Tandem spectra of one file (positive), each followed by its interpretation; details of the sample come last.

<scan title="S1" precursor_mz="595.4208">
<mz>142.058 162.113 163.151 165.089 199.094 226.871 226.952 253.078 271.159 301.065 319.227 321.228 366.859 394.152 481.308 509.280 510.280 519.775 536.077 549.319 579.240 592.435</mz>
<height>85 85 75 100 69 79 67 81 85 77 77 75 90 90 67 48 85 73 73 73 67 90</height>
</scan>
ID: Best ion formula, uncertain: C32H60NaO8+. A better scan would help confirm this. Elutes at 416 s.

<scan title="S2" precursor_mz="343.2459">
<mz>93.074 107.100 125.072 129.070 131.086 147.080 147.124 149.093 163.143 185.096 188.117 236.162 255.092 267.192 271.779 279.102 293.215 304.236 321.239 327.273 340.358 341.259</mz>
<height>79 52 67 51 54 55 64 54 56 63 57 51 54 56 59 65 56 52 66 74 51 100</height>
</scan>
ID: Best ion formula, uncertain: C19H35O5+. Another ion of the same compound would help confirm this. Elutes at 473 s.

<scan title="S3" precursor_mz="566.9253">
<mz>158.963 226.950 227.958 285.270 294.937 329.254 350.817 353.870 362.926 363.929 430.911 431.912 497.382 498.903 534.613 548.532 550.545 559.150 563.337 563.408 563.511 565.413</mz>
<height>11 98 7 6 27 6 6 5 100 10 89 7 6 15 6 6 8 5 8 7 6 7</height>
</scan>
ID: Likely inorganic or metal-containing ion. Elutes at 666 s.

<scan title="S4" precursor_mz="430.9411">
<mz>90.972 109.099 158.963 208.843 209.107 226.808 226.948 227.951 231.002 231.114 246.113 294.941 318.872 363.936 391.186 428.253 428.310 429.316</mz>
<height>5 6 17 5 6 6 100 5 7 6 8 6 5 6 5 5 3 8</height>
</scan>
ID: Likely inorganic or metal-containing ion. Elutes at 684 s.

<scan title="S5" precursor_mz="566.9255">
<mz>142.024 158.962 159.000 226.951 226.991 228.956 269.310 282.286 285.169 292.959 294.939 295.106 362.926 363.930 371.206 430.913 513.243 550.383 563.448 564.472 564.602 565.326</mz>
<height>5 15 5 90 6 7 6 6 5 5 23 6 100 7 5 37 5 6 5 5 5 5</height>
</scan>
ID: Likely inorganic or metal-containing ion. Elutes at 695 s.

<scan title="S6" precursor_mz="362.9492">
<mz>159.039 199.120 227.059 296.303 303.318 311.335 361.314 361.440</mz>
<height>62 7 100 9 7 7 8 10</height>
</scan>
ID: Likely inorganic or metal-containing ion. A better scan would help confirm this. Elutes at 724 s.

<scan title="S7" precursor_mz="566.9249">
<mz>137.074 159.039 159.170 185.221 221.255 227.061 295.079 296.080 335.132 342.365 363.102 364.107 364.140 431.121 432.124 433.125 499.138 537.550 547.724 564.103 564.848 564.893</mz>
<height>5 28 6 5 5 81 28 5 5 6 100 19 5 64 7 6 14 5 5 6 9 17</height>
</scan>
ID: Likely inorganic or metal-containing ion. A better scan would help confirm this. Elutes at 727 s.

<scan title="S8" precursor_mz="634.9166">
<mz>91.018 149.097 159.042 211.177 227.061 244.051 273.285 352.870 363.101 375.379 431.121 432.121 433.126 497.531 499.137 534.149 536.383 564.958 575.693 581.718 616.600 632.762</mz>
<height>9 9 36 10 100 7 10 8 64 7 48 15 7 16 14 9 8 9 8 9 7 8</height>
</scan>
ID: Likely inorganic or metal-containing ion. A better scan would help confirm this. Elutes at 739 s.

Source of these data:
Organism or sample type: Cyanobacteria
MS platform: maXis
Preparation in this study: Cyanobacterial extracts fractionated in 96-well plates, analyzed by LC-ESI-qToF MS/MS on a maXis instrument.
Method: LC-ESI-qToF MS/MS, maXis
Title: Cyanobacteria
Repository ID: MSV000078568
